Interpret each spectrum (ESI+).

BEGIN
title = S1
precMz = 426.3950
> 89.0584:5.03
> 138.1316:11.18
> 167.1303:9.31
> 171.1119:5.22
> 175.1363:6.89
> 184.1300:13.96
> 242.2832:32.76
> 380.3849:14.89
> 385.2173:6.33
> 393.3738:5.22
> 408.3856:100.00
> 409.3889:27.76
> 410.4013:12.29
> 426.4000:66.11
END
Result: Losses from the precursor: H2O to 408.3856. Candidate ion formulas, none certain: C26H52NO3+ (score 0.92, explains 53%). The first would be C26H51NO3 as [M+H]+. Under C26H52NO3+: main product ions: 408.3856 C26H50NO2+, 242.2832 C16H36N+. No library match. RT 7.7 min.

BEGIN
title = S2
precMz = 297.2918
> 80.9495:12.71
> 105.0720:9.32
> 115.1086:7.20
> 196.1072:7.20
> 218.1971:12.71
> 235.1329:8.05
> 238.1175:13.56
> 252.8720:13.56
> 256.2645:100.00 C16H34NO+ (loss of C2H3N)
> 257.1183:7.63
> 263.2439:9.32
END
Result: Best ion formula, uncertain: C18H37N2O+. This scan alone may not settle the call. Estimated probability 0.86. RT 7.8 min.

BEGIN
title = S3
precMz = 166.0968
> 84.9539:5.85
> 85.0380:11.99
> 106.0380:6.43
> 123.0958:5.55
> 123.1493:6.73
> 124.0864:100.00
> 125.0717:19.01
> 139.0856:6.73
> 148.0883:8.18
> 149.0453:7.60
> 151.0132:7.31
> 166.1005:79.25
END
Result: Losses from the precursor: C2H2O to 124.0864. Candidate ion formulas, none certain: C8H12N3O+ (score 0.73, explains 51%). The first would be C8H11N3O as [M+H]+. Under C8H12N3O+: fragment formulas: 148.0883 C8H10N3+, 139.0856 C7H11N2O+, 125.0717 C6H9N2O+, 124.0864 C6H10N3+. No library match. RT 7.9 min.

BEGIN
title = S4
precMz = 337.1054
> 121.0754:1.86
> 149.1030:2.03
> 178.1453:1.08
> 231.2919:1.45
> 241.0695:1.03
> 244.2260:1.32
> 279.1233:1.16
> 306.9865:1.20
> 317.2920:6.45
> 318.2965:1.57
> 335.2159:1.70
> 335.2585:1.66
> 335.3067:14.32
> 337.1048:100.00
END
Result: Best ion formula, uncertain: C18H18NaO5+. This scan alone may not settle the call. RT 8.0 min.

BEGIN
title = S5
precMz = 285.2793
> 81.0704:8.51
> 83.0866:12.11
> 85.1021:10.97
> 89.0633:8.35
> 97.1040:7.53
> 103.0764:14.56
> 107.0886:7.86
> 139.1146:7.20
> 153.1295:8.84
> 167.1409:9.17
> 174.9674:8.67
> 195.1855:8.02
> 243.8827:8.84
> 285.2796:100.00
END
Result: The ion is C18H37O2+. RT 8.0 min.

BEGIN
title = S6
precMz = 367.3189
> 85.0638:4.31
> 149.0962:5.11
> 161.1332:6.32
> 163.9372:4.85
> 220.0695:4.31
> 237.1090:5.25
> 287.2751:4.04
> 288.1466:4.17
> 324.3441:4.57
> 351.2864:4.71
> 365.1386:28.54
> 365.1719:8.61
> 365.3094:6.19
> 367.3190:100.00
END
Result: Best ion formula, uncertain: C21H44NaO3+. This scan alone may not settle the call. RT 8.0 min.

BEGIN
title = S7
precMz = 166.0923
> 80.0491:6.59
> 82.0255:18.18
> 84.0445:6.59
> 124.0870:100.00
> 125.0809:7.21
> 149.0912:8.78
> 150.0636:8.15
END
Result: By mass alone: 149.0912 C5H13N2O3+. No confident formula. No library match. RT 8.1 min.

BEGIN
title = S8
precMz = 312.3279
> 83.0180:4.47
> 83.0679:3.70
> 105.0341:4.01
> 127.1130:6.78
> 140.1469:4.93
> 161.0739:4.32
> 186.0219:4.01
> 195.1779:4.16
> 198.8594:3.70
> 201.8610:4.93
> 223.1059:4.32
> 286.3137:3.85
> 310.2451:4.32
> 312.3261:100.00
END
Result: Best ion formula, uncertain: C20H42NO+. This scan alone may not settle the call. RT 8.2 min.

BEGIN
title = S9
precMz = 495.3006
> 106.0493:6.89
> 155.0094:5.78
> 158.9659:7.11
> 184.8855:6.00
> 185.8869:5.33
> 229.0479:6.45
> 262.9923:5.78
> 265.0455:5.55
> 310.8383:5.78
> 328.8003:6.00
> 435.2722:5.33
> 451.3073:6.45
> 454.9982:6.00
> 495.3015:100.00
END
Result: The ion is C29H45NaO3P+. This ion alone may not settle the call. RT 8.2 min.

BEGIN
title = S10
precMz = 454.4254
> 138.1263:10.16
> 166.1221:14.53 C10H16NO+
> 184.1328:20.42 C10H18NO2+
> 184.8968:4.75
> 185.1286:5.60
> 270.3159:27.73 C18H40N+ (loss of C10H16O3)
> 408.4220:12.82 C27H54NO+ (loss of CH2O2)
> 413.2690:9.88
> 436.4162:100.00 C28H54NO2+ (loss of H2O)
> 437.4240:26.68
> 438.4220:5.03
> 452.3652:4.46
> 452.4235:5.60
> 454.4245:77.39 precursor
END
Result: [M+H]+ of C28H55NO3; a weak lead is 10-(octadecylamino)-10-oxodecanoic acid, CCCCCCCCCCCCCCCCCCNC(=O)CCCCCCCCC(=O)O or something close to it. Estimated probability 0.63. RT 8.2 min.
Candidates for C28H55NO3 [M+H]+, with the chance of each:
63% 10-(octadecylamino)-10-oxodecanoic acid, CCCCCCCCCCCCCCCCCCNC(=O)CCCCCCCCC(=O)O
37% none of these

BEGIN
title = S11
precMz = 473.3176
> 110.0801:8.35
> 173.0362:13.32 C7H10O3P+
> 200.9391:7.95
> 249.0685:56.45
> 305.1324:43.53 C17H22O3P+ (loss of C12H24)
> 361.1971:79.10
> 362.1953:19.29
> 363.1995:9.14
> 389.3035:7.16
> 417.2574:71.19 C25H38O3P+ (loss of C4H8)
> 418.2572:22.86
> 419.2619:7.75
> 471.3328:26.64
> 473.3141:100.00 precursor
END
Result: Ion C29H46O3P+, likely [M+H]+ of C29H45O3P; structure open. This scan alone may not settle the call. Estimated probability 0.74. RT 8.2 min.
Candidates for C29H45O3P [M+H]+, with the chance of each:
17% bis(2,4-ditert-butylphenyl) methyl phosphite, COP(Oc1ccc(C(C)(C)C)cc1C(C)(C)C)Oc1ccc(C(C)(C)C)cc1C(C)(C)C
15% CC(C)(C)c1ccc(OP(C)(=O)Oc2ccc(C(C)(C)C)cc2C(C)(C)C)c(C(C)(C)C)c1
68% none of these

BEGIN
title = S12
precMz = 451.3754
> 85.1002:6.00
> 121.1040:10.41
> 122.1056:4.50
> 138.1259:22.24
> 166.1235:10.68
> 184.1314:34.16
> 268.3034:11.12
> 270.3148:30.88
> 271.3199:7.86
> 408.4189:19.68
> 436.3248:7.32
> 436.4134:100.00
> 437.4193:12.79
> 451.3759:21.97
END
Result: The ion is C26H52NaO4+. This ion alone may not settle the call. Much of the strong signal is not assigned to this ion. RT 8.2 min.

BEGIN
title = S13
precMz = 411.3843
> 83.0860:4.08 C6H11+
> 95.0830:4.08
> 109.1004:100.00 C8H13+
> 110.0789:6.80
> 110.1056:5.74
> 121.0752:3.32
> 127.1113:20.24 C8H15O+
> 148.9341:3.47
> 161.1312:3.93
> 189.0170:7.70
> 267.2722:4.38
> 277.1753:7.25
> 393.3754:10.57 C26H49O2+ (loss of H2O)
> 409.1880:3.93
END
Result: The ion is C26H51O3+. This scan alone may not settle the call. Estimated probability 0.94. RT 8.2 min.

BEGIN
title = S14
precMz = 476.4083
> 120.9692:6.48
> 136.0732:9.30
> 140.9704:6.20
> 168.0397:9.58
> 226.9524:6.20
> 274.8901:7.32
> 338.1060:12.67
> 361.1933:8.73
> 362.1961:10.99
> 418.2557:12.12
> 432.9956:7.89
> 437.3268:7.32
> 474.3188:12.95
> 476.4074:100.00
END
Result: The ion is C28H55NNaO3+. This ion alone may not settle the call. RT 8.2 min.

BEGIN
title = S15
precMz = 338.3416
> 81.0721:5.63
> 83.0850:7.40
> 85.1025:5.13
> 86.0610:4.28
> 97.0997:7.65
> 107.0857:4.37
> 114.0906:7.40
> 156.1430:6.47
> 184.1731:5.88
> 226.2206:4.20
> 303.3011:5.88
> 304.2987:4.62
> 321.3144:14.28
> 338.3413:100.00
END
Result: The ion is C22H44NO+. This scan alone may not settle the call. RT 8.3 min.

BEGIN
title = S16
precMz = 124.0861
> 83.0616:3.20 C4H7N2+ (loss of C2H3N)
> 115.9638:0.71
> 124.0866:100.00 precursor
END
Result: Best ion formula, uncertain: C6H10N3+. This scan alone may not settle the call. Estimated probability 0.87. RT 8.3 min.

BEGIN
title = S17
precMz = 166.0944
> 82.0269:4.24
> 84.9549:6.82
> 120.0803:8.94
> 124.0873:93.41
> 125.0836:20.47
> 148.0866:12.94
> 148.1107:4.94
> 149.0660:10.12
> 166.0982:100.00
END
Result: Candidate ion formulas, none certain: C6H13N3NaO+ (score 0.23, explains 38%). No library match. RT 8.3 min.

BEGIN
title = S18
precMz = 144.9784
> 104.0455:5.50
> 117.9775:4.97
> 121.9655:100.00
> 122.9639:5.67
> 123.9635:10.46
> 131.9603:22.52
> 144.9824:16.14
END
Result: Reads as inorganic or metal-containing ion. Estimated probability 0.80. RT 8.3 min.

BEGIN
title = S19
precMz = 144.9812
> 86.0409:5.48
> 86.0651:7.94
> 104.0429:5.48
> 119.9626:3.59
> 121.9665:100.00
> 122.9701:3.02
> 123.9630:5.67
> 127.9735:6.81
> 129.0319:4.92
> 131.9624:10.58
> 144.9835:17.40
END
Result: Reads as inorganic or metal-containing ion. Estimated probability 0.80. RT 8.4 min.

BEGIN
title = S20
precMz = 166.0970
> 84.0416:3.38
> 84.9625:4.51
> 106.8936:2.68
> 107.0624:3.38
> 114.9313:2.54
> 124.0874:46.12 C6H10N3+ (loss of C2H2O)
> 125.0797:13.96
> 126.0725:3.52
> 136.0964:2.96
> 149.0746:4.65
> 150.0912:2.82
> 166.0975:100.00 precursor
END
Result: Ion C8H12N3O+, likely [M+H]+ of C8H11N3O; structure open. This scan alone may not settle the call. Estimated probability 0.76. RT 8.4 min.
Candidates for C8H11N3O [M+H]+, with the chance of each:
11% N-(4,6-dimethylpyrimidin-2-yl)acetamide, CC(=O)Nc1nc(C)cc(C)n1
89% none of these

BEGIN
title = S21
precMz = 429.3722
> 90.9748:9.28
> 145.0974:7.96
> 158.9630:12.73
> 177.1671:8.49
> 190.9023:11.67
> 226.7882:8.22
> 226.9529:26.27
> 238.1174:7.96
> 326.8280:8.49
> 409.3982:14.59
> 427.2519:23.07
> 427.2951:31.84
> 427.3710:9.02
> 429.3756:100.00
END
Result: Best ion formula, uncertain: C29H49O2+. This scan alone may not settle the call. RT 8.4 min.

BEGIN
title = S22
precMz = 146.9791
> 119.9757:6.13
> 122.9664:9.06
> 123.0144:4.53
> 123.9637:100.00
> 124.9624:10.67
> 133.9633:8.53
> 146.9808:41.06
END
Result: Reads as inorganic or metal-containing ion. Estimated probability 0.80. RT 8.5 min.

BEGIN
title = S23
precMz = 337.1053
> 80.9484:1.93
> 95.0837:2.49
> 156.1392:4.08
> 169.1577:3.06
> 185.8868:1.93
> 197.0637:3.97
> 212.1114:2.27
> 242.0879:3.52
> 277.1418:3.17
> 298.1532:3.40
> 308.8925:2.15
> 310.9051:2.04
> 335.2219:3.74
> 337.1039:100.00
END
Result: Best ion formula, uncertain: C18H18NaO5+. This scan alone may not settle the call. RT 8.5 min.

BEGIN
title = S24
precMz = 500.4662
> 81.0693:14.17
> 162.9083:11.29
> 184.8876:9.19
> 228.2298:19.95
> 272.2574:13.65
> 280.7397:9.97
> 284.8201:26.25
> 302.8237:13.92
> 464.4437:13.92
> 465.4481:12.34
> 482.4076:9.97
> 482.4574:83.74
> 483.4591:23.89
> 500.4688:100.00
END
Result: Best ion formula, uncertain: C30H62NO4+. RT 8.5 min.

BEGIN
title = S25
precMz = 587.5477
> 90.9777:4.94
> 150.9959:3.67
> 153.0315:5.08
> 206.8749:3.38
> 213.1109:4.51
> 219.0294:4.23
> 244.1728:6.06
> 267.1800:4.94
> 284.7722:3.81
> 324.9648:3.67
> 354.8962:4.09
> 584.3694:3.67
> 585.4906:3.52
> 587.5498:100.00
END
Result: Best ion formula, uncertain: C36H72N2NaO2+. This ion alone may not settle the call. RT 8.7 min.

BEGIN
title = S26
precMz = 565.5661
> 90.9771:5.05
> 226.9531:5.30
> 273.1809:5.30
> 281.3026:10.23
> 282.2795:73.34 C18H36NO+
> 283.2843:13.51
> 299.3061:13.38 C18H39N2O+
> 309.3250:16.80 C20H41N2+
> 310.3098:85.11 C20H40NO+
> 311.3114:18.05
> 327.3377:16.16 C20H43N2O+
> 352.7921:5.43
> 563.3627:7.20
> 565.5711:100.00 precursor
END
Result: [M+H]+ of C36H72N2O2; a weak lead is N-[2-(hexadecanoylamino)ethyl]octadecanamide, CCCCCCCCCCCCCCCCCC(=O)NCCNC(=O)CCCCCCCCCCCCCCC or something close to it. This scan alone may not settle the call. Estimated probability 0.69. RT 8.7 min.
Candidates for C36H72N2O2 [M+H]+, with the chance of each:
69% N-[2-(hexadecanoylamino)ethyl]octadecanamide, CCCCCCCCCCCCCCCCCC(=O)NCCNC(=O)CCCCCCCCCCCCCCC
31% none of these

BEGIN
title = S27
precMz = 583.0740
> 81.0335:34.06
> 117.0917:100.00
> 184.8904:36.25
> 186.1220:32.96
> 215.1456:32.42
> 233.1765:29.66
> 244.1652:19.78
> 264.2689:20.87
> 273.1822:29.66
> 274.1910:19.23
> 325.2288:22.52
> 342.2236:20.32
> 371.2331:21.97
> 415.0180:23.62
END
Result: Reads as inorganic or metal-containing ion. This scan alone may not settle the call. Estimated probability 0.78. RT 8.8 min.

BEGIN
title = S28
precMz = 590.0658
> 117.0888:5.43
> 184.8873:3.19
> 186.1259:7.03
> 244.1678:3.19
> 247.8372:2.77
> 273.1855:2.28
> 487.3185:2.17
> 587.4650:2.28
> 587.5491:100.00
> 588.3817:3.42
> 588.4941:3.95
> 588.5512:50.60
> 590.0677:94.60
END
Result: Reads as inorganic or metal-containing ion. This scan alone may not settle the call. Estimated probability 0.78. RT 8.8 min.

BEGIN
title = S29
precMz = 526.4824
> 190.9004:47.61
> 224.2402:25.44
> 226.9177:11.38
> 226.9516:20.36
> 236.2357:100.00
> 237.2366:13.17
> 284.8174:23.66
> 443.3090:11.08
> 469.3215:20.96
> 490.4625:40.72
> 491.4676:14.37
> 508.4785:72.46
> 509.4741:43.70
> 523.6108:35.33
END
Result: The ion is C32H64NO4+. Much of the strong signal is not assigned to this ion. RT 8.8 min.

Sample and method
Organism or sample type: Homo sapiens
Acquired on: impact
Material: feces
Clinical group: healthy
Extract: ethanol-water (9:1)
Time: day 18
Method: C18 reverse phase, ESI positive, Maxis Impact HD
Dataset: Malawi Legume Study
Tags: Stool, metabolomics
